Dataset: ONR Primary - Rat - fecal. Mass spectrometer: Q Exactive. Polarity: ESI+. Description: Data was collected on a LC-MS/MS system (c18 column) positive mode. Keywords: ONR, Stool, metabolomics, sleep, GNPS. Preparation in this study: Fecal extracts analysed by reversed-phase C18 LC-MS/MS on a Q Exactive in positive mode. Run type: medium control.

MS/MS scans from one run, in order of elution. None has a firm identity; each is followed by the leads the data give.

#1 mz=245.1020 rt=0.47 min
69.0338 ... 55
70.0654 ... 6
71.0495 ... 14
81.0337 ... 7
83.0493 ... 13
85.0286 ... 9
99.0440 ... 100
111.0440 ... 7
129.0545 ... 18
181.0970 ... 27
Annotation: Ion formula probably C11H17O6+. (p = 0.57).
Assigned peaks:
- m/z 129.0545 C6H9O3+
- m/z 111.0440 C6H7O2+
- m/z 99.0440 C5H7O2+
- m/z 85.0286 C4H5O2+
- m/z 83.0493 C5H7O+
- m/z 81.0337 C5H5O+
- m/z 71.0495 C4H7O+
- m/z 69.0338 C4H5O+
Possible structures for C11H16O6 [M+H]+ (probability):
- 18% C=C(O)CCC(=O)OC1COC2C(O)COC12
- 82% other

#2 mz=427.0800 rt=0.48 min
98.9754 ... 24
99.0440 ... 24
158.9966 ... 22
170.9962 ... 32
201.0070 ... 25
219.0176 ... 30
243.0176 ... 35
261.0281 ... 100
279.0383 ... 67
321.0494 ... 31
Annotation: Low-mass fragments fit 99.0440 C5H7O2+. No formula scored well. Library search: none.

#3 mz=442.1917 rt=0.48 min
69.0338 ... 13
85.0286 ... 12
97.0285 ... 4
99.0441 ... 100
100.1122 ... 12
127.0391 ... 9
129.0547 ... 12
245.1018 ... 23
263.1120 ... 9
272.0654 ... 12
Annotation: Low-mass fragments fit 129.0547 C6H9O3+, 127.0391 C6H7O3+, 100.1122 C6H14N+, 99.0441 C5H7O2+, 85.0286 C4H5O2+, 69.0338 C4H5O+. No formula scored well. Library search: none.

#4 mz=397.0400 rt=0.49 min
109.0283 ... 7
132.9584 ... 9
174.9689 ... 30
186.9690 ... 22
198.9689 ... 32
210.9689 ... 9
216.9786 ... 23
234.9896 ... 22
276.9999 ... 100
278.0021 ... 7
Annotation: Likely inorganic or metal-containing ion. (p = 0.80)

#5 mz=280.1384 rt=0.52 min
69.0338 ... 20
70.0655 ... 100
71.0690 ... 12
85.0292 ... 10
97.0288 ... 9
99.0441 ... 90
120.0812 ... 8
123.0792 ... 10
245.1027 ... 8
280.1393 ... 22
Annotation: Candidate ion formulas, none certain: C11H22NO7+, score 0.67. Assuming C11H22NO7+: fragment formulas: 245.1027 C11H17O6+, 99.0441 C5H7O2+, 97.0288 C5H5O2+, 85.0292 C4H5O2+, 69.0338 C4H5O+. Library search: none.

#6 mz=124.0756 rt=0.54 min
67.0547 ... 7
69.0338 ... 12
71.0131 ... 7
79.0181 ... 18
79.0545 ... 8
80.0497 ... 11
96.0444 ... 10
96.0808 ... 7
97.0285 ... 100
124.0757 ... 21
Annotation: The ion is C7H10NO+. Possibly formed in the source.

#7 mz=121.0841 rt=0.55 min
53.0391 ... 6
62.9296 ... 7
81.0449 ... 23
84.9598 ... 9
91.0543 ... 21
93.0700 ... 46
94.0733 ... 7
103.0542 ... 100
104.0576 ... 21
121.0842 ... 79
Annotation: The ion is C8H10N+. What was isolated is the M+1 isotope of that ion. (p = 0.98)

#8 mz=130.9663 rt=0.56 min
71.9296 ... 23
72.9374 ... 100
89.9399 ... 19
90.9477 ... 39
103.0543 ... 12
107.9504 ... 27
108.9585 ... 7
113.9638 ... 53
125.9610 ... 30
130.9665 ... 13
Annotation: Likely inorganic or metal-containing ion. (p = 0.80)

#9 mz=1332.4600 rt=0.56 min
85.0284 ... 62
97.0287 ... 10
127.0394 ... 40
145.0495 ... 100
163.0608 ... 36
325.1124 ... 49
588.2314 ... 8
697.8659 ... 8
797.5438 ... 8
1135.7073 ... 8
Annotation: Low-mass fragments fit 145.0495 C6H9O4+, 127.0394 C6H7O3+, 97.0287 C5H5O2+, 85.0284 C4H5O2+. No formula scored well. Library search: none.

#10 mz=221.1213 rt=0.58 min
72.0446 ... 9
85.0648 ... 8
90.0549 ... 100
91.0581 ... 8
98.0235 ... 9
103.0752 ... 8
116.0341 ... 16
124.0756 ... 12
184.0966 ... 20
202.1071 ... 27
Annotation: [M+H]+ of C9H17NO5, probably pantothenic acid, CC(C)(CO)C(O)C(=O)NCCC(=O)O. What was isolated is the M+1 isotope of that ion. (p = 0.81)

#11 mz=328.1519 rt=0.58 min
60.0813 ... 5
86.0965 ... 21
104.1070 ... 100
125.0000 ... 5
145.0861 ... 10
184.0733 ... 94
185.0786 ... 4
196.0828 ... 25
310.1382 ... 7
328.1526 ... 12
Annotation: Tentatively the lipid LPC 4:0 (C12H26NO7P, [M+H]+). (p = 0.62).
Assigned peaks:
- m/z 328.1526 precursor
- m/z 184.0733 C5H15NO4P+
- m/z 145.0861 C7H13O3+
- m/z 125.0000 C2H6O4P+
- m/z 104.1070 C5H14NO+
- m/z 86.0965 C5H12N+
- m/z 60.0813 C3H10N+

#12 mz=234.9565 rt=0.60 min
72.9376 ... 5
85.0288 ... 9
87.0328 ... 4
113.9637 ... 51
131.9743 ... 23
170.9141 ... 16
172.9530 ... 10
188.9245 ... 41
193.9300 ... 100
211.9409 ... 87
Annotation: Likely inorganic or metal-containing ion. (p = 0.80)

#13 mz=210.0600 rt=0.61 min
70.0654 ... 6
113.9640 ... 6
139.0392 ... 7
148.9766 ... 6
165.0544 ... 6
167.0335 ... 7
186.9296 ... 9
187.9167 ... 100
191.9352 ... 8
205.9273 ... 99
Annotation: Low-mass fragments fit 70.0654 C4H8N+. No formula scored well. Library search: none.

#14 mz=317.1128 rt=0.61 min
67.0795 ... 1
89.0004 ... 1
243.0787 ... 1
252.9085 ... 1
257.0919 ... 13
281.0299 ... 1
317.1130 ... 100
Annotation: Losses from the precursor: C2H4O2 to 257.0919. Candidate ion formulas, none certain: C16H17N2O5+, score 0.25. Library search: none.

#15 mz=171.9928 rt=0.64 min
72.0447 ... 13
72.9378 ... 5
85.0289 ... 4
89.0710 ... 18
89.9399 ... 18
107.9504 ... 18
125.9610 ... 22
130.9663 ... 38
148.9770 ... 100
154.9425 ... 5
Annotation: Likely inorganic or metal-containing ion. (p = 0.80)

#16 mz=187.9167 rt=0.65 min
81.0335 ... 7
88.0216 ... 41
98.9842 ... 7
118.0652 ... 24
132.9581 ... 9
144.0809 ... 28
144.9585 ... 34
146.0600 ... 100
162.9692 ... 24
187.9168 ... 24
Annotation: No formula scored well. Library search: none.

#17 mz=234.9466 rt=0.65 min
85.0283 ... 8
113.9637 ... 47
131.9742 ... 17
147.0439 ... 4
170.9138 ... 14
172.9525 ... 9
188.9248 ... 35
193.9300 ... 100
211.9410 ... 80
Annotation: Likely inorganic or metal-containing ion. (p = 0.80)

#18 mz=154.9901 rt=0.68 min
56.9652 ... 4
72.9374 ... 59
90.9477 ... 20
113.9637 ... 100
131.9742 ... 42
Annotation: Likely inorganic or metal-containing ion. (p = 0.80)

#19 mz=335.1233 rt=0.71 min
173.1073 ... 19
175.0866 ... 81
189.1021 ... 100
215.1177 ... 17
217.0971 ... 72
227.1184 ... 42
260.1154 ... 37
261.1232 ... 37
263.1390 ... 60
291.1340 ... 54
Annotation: Ion formula probably C16H19N2O6+. (p = 0.83).
Assigned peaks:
- m/z 291.1340 C15H19N2O4+
- m/z 263.1390 C14H19N2O3+
- m/z 261.1232 C14H17N2O3+
- m/z 260.1154 C14H16N2O3+•
- m/z 227.1184 C14H15N2O+
- m/z 217.0971 C12H13N2O2+
- m/z 215.1177 C13H15N2O+
- m/z 189.1021 C11H13N2O+
- m/z 175.0866 C10H11N2O+
- m/z 173.1073 C11H13N2+

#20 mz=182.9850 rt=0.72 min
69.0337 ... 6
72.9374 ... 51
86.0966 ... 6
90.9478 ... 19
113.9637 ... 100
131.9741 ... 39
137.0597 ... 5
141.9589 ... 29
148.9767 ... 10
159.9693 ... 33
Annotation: Likely inorganic or metal-containing ion. (p = 0.80)

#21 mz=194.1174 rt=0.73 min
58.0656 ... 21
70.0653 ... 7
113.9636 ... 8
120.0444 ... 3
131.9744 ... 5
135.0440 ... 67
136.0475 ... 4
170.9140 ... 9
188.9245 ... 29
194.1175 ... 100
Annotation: Tentatively (4-carboxyphenyl)methyl-trimethylazanium, C[N+](C)(C)Cc1ccc(C(=O)O)cc1 (C11H16NO2, [M]+). (p = 0.66).
Assigned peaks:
- m/z 194.1175 precursor
- m/z 135.0440 C8H7O2+
- m/z 120.0444 C7H6NO+
- m/z 70.0653 C4H8N+
- m/z 58.0656 C3H8N+
Possible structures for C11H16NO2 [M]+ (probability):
- 66% (4-carboxyphenyl)methyl-trimethylazanium, C[N+](C)(C)Cc1ccc(C(=O)O)cc1
- 3% (3-carboxyphenyl)methyl-trimethylazanium, C[N+](C)(C)Cc1cccc(C(=O)O)c1
- 31% other

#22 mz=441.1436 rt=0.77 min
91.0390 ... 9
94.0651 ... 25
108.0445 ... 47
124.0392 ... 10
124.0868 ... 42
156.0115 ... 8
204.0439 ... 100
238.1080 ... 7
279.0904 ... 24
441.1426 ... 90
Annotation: [M+H]+ of C18H24N4O7S, probably Cc1cc(C)nc(NS(=O)(=O)c2ccc(NC3OC(CO)C(O)C(O)C3O)cc2)n1. Likely class: Benzene and substituted derivatives. (p = 0.70).
Assigned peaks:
- m/z 441.1426 precursor
- m/z 279.0904 C12H15N4O2S+ (*Nc1ccc(S(=O)(=O)Nc2nc(C)cc(C)n2)cc1)
- m/z 238.1080 C12H16NO4+
- m/z 156.0115 C6H6NO2S+
- m/z 124.0868 C6H10N3+ (*Nc1nc(C)cc(C)n1)
- m/z 124.0392 C6H6NO2+
- m/z 108.0445 C6H6NO+
- m/z 94.0651 C6H8N+
- m/z 91.0390 C3H7O3+
Possible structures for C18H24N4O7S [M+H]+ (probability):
- 70% Cc1cc(C)nc(NS(=O)(=O)c2ccc(NC3OC(CO)C(O)C(O)C3O)cc2)n1
- 30% other

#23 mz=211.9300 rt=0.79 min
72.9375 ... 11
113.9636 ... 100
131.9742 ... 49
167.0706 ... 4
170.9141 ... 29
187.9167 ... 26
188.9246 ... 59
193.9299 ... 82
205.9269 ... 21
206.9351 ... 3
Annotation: Likely inorganic or metal-containing ion. (p = 0.80)

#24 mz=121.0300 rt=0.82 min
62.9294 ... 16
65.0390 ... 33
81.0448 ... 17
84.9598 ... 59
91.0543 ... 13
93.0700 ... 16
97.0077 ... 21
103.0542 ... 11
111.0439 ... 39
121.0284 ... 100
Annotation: Ion formula probably C7H5O2+.

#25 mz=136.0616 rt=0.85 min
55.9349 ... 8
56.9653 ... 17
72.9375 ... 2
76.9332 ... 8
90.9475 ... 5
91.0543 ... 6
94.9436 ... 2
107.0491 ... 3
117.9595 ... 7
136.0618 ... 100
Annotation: Likely inorganic or metal-containing ion. (p = 0.80)

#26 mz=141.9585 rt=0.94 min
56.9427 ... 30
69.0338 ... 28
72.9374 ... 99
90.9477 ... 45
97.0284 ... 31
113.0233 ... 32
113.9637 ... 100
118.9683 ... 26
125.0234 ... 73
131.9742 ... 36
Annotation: Likely inorganic or metal-containing ion. (p = 0.80)

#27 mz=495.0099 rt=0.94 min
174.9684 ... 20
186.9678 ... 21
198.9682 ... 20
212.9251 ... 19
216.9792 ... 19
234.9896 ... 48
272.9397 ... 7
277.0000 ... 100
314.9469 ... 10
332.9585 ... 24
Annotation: Likely inorganic or metal-containing ion. (p = 0.80)

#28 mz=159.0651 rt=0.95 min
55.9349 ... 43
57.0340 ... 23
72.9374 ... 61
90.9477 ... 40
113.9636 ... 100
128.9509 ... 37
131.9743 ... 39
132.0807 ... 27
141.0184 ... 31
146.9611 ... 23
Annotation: Ion formula probably C7H11O4+. The call may need more than this one scan. Much of the strong signal is not assigned to this ion.

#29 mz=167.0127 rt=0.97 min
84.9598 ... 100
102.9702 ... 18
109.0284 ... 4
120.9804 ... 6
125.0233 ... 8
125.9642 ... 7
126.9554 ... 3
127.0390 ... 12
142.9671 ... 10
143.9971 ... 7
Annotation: Likely inorganic or metal-containing ion. (p = 0.80)

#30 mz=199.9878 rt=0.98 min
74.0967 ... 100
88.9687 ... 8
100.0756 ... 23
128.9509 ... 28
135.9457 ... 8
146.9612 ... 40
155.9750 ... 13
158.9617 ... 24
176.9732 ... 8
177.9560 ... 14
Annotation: Likely inorganic or metal-containing ion. (p = 0.80)

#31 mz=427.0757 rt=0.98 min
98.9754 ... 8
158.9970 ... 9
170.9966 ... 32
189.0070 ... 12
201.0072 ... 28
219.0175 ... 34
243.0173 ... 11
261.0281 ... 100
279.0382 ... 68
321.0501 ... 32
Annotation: Candidate ion formulas, none certain: C11H25O13P2+, score 0.26. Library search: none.

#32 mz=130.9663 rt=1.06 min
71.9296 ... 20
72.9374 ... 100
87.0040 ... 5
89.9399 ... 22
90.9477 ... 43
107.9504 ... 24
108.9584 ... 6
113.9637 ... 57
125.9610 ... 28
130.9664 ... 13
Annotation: Likely inorganic or metal-containing ion. (p = 0.80)

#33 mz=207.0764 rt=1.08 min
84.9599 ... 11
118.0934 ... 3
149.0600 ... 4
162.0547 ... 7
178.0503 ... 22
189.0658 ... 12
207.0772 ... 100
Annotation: Ion formula probably C10H11N2O3+. (p = 0.82).
Assigned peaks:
- m/z 207.0772 precursor
- m/z 189.0658 C10H9N2O2+
- m/z 178.0503 C9H8NO3+
- m/z 162.0547 C9H8NO2+
- m/z 149.0600 C9H9O2+

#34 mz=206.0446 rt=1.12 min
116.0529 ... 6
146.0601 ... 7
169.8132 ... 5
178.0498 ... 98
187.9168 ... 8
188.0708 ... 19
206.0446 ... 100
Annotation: [M+H]+ of C10H7NO4, probably xanthurenic acid, O=C(O)c1cc(O)c2cccc(O)c2n1. Likely class: Quinolines and derivatives. (p = 0.72).
Assigned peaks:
- m/z 206.0446 precursor
- m/z 178.0498 C9H8NO3+
Possible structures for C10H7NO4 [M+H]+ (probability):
- 72% xanthurenic acid, O=C(O)c1cc(O)c2cccc(O)c2n1
- 28% other
